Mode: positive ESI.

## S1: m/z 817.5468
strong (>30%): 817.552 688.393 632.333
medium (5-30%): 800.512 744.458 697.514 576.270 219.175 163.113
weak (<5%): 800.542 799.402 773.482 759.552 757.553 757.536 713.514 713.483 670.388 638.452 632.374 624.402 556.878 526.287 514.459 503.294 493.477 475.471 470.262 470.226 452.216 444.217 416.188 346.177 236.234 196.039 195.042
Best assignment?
Ion formula probably C46H78N2O8P+. Another ion of the same compound would help confirm this. (p = 0.53). Elutes at 5.1 min.
Fragment ions: m/z 163.113 C11H15O+ | m/z 219.175 C15H23O+ | m/z 503.294 C29H44O5P+ | m/z 576.270 C30H43NO8P+ | m/z 632.333 C34H51NO8P+ | m/z 632.374 C35H55NO7P+ | m/z 688.393 C38H59NO8P+ | m/z 744.458 C42H67NO8P+ loss of C4H11N | m/z 817.552 C46H78N2O8P+ precursor

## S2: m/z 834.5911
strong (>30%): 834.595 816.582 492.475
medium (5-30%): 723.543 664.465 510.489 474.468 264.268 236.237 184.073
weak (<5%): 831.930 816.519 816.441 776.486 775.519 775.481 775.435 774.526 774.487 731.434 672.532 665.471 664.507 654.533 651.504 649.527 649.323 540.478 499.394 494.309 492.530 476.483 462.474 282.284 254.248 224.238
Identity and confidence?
Tentatively the lipid Hex2Cer 32:1;O2 (C44H83NO13, [M+H]+). (p = 0.56). Elutes at 5.2 min.
Fragment ions: m/z 236.237 C16H30N+ | m/z 264.268 C18H34N+ | m/z 474.468 C32H60NO+ | m/z 492.475 C32H62NO2+ | m/z 510.489 C32H64NO3+ | m/z 651.504 C35H71O10+ | m/z 654.533 C38H72NO7+ | m/z 664.465 C34H66NO11+ | m/z 723.543 C42H75O9+ | m/z 816.582 C44H82NO12+ loss of H2O | m/z 834.595 C44H84NO13+ precursor

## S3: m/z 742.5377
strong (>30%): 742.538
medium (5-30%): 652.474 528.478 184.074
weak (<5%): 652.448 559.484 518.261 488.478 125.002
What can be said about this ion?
Ion formula probably C41H77NO8P+. Likely class: Glycerophospholipids. (p = 0.81). Elutes at 5.5 min.
Fragment ions: m/z 184.074 C5H15NO4P+ | m/z 528.478 C35H62NO2+ | m/z 652.448 C37H65O7P+• | m/z 652.474 C37H67NO6P+ loss of C4H10O2 | m/z 742.538 C41H77NO8P+ precursor

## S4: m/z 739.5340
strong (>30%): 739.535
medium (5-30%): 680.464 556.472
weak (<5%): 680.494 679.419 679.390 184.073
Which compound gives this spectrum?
Likely the lipid SM 34:2;O3 (C39H77N2O7P, [M+Na]+). (p = 0.86). Elutes at 5.0 min.
Fragment ions: m/z 680.464 C36H68NNaO7P+ loss of C3H9N | m/z 739.535 C39H77N2NaO7P+ precursor

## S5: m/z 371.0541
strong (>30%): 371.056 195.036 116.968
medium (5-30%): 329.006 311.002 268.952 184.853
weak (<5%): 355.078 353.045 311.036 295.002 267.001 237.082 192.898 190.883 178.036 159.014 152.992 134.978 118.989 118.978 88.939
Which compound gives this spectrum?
Likely metal adduct ion. (p = 0.78). Elutes at 5.0 min.

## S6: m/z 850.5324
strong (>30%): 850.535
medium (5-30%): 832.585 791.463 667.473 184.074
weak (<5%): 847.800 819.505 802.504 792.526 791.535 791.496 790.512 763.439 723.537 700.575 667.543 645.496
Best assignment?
Likely formula C48H78NO8P ([M+Na]+, ion C48H78NNaO8P+). Likely class: Glycerophospholipids. (p = 0.85). Elutes at 5.4 min.
Fragment ions: m/z 645.496 C38H71NaO4P+ | m/z 790.512 C46H74NNaO6P+ loss of C2H4O2 | m/z 791.463 C45H69NaO8P+ loss of C3H9N | m/z 791.496 C46H73NaO7P+ loss of C2H5NO | m/z 791.535 C47H77NaO6P+ loss of CHNO2 | m/z 850.535 C48H78NNaO8P+ precursor

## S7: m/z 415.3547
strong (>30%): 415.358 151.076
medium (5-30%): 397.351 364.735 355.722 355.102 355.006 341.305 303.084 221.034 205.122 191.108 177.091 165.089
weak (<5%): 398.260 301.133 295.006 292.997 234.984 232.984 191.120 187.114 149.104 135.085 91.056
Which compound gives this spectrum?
The ion is C28H47O2+. A better scan would help confirm this. (p = 0.96). Elutes at 5.0 min.
Structure candidates for C28H46O2 [M+H]+, most likely first: CC(C)=CCCC(C)CCCC(C)CCCC1(C)CCc2cc(O)c(C)c(C)c2O1, p=14% | CC(C)=CCCC(C)CCCC(C)CCCC1(C)CCc2c(C)c(O)cc(C)c2O1, p=6% | other, p=80%
Fragment ions: m/z 151.076 C9H11O2+ | m/z 177.091 C11H13O2+ | m/z 191.108 C12H15O2+ | m/z 205.122 C13H17O2+ | m/z 415.358 C28H47O2+ precursor

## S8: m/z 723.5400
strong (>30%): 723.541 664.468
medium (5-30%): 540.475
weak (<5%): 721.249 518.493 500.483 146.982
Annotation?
Tentatively the lipid SM 34:2;O2 (C39H77N2O6P, [M+Na]+). (p = 0.55). Elutes at 5.2 min.
Fragment ions: m/z 664.468 C36H68NNaO6P+ loss of C3H9N | m/z 723.541 C39H77N2NaO6P+ precursor

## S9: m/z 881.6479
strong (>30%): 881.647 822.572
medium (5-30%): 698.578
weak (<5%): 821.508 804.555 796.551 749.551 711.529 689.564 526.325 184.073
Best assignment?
Ion formula probably C51H91N2NaO6P+. Another ion of the same compound would help confirm this. Elutes at 5.5 min.

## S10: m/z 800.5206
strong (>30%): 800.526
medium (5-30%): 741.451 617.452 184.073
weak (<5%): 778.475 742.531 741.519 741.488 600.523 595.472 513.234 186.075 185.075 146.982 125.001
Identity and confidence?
Ion formula probably C44H76NNaO8P+. Likely class: Glycerophospholipids. (p = 0.77). Elutes at 5.4 min.
Fragment ions: m/z 146.982 C2H5NaO4P+ | m/z 741.451 C41H67NaO8P+ loss of C3H9N | m/z 741.519 C43H75NaO6P+ loss of CHNO2 | m/z 800.526 C44H76NNaO8P+ precursor

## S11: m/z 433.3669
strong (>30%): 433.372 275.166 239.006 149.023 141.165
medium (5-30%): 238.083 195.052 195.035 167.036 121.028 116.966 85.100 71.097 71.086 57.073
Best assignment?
Ion formula probably C28H49O3+. A better scan would help confirm this. Elutes at 5.0 min.

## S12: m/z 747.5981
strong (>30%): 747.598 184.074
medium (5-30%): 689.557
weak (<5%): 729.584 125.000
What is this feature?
Tentatively the lipid SM 36:1;O3 (C41H83N2O7P, [M+H]+). A better scan would help confirm this. (p = 0.64). Elutes at 5.5 min.
Fragment ions: m/z 184.074 C5H15NO4P+ | m/z 689.557 C38H78N2O6P+ loss of C3H6O | m/z 747.598 C41H84N2O7P+ precursor

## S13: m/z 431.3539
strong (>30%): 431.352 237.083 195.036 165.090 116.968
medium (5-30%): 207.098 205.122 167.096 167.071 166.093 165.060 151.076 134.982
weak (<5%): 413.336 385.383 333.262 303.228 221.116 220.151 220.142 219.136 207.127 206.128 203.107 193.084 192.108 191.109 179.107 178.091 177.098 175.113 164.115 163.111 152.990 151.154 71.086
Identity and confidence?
Ion formula probably C28H47O3+. A better scan would help confirm this. Elutes at 5.4 min.

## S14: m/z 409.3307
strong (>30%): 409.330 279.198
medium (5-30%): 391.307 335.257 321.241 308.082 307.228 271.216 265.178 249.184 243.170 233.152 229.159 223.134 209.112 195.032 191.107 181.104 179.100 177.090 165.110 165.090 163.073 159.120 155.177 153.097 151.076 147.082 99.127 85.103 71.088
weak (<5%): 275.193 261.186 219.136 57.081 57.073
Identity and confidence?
Ion formula probably C25H45O4+. A better scan would help confirm this. Elutes at 5.0 min.

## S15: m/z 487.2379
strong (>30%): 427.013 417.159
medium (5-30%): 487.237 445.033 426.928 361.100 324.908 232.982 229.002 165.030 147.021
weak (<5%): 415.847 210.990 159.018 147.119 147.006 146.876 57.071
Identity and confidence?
Ion formula probably C24H41O6P2+. A better scan would help confirm this. Elutes at 5.1 min.

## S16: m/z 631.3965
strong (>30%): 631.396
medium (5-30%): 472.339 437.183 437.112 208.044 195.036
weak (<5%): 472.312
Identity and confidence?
Ion formula probably C35H60KO7+. Another ion of the same compound would help confirm this. Elutes at 5.0 min.

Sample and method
Source given for the study: Homo sapiens/Rattus norvegicus
Study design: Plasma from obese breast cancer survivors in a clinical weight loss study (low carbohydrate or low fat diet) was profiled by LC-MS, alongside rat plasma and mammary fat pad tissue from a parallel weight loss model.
Method: QTOF positive mode
Project: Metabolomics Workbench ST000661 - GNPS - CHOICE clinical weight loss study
